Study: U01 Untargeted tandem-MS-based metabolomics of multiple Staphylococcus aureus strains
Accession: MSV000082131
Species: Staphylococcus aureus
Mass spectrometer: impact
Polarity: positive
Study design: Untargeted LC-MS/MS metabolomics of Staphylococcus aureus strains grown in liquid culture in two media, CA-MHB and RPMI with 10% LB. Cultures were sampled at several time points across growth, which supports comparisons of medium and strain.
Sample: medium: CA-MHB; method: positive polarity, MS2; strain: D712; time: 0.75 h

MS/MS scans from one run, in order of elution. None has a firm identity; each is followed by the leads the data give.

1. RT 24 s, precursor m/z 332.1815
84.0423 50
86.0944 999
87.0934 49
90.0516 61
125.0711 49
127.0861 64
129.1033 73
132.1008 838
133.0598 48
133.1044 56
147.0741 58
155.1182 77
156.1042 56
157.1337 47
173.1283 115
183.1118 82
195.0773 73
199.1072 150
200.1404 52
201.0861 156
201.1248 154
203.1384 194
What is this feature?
Ion C14H26N3O6+, likely [M+H]+ of C14H25N3O6; structure open.
Annotated peaks: 125.0711 = C6H9N2O+; 127.0861 = C6H11N2O+; 132.1008 = C6H14NO2+; 133.0598 = C4H9N2O3+; 155.1182 = C8H15N2O+; 157.1337 = C8H17N2O+; 173.1283 = C8H17N2O2+; 183.1118 = C9H15N2O2+; 199.1072 = C9H15N2O3+; 201.0861 = C8H13N2O4+; 203.1384 = C9H19N2O3+

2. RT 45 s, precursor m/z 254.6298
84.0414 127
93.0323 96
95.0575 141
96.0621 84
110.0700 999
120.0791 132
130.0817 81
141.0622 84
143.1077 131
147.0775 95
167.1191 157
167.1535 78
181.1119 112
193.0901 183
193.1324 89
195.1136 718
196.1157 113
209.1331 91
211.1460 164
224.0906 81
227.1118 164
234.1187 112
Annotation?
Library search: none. No confident formula.

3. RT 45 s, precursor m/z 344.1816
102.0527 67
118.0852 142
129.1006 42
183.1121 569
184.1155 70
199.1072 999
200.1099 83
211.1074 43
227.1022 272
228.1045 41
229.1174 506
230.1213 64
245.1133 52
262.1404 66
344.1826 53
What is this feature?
Tentatively Pro-Glu-Val, CC(C)C(NC(=O)C(CCC(=O)O)NC(=O)C1CCCN1)C(=O)O or a related isomer (C15H25N3O6, [M+H]+). Likely class: Carboxylic acids and derivatives.
Annotated peaks: 118.0852 = C5H12NO2+; 129.1006 = C6H13N2O+; 183.1121 = C9H15N2O2+; 199.1072 = C9H15N2O3+; 211.1074 = C10H15N2O3+; 227.1022 = C10H15N2O4+; 229.1174 = C10H17N2O4+; 245.1133 = C10H17N2O5+; 344.1826 = C15H26N3O6+ precursor
Chance of each structure for C15H25N3O6 [M+H]+: Pro-Glu-Val, CC(C)C(NC(=O)C(CCC(=O)O)NC(=O)C1CCCN1)C(=O)O: 0.61; other: 0.39
